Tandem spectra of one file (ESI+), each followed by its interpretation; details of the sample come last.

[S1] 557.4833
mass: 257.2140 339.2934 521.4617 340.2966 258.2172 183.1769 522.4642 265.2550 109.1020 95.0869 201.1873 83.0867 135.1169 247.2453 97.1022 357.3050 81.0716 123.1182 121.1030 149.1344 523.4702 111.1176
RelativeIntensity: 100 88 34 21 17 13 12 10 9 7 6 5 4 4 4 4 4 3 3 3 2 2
ion: [C15H29O3+] [C21H39O3+] [C33H61O4+ (2 H2O lost)] - - [C12H23O+] - [C18H33O+] [C8H13+] [C7H11+] [C12H25O2+] [C6H11+] [C10H15+] [C18H31+] [C7H13+] - - - - - - -
-> Best ion formula, uncertain: C33H65O6+. This ion alone may not settle the call. Elutes at 589 s.

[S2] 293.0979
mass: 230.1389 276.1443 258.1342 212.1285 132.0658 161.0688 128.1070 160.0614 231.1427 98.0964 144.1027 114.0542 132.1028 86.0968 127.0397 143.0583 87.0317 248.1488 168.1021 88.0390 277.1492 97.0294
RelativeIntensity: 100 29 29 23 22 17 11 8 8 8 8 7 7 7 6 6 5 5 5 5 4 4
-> Composition C10H17N2O8+; not identified further. This scan alone may not settle the call. Much of the strong signal is not assigned to this ion. Elutes at 21 s.

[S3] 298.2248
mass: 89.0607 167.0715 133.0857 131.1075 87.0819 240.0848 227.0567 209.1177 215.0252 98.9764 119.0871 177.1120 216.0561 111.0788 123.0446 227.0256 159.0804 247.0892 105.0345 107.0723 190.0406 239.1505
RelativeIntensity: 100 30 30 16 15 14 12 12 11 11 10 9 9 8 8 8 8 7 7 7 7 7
ion: [C4H9O2+] - [C6H13O3+] [C7H15O2+] [C5H11O+] - - - - - [C9H11+] - - - [C7H7O2+] - - - [C7H5O+] [C4H11O3+] - [C10H23O6+ (C3H9N lost)]
-> Ion C13H32NO6+, likely [M+NH4]+ of C13H28O6; structure open. This scan alone may not settle the call. Elutes at 208 s.
Possible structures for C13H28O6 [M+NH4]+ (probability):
  0.37 2-[2-[2-[2-(2-propoxyethoxy)ethoxy]ethoxy]ethoxy]ethanol, CCCOCCOCCOCCOCCOCCO
  0.63 other

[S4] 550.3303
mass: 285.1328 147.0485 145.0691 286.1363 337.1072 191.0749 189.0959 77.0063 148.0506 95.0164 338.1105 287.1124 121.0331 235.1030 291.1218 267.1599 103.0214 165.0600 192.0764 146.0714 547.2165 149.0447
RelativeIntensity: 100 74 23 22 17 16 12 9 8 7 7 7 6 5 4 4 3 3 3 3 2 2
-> Best ion formula, uncertain: C32H49KNO4+. This ion alone may not settle the call. Elutes at 206 s.

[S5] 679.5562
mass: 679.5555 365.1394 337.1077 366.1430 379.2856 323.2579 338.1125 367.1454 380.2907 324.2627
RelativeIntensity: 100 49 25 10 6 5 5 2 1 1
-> Best ion formula, uncertain: C39H76NaO7+. This ion alone may not settle the call. Elutes at 582 s.

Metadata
Species: Homo sapiens
Mass spectrometer: maXis
Preparation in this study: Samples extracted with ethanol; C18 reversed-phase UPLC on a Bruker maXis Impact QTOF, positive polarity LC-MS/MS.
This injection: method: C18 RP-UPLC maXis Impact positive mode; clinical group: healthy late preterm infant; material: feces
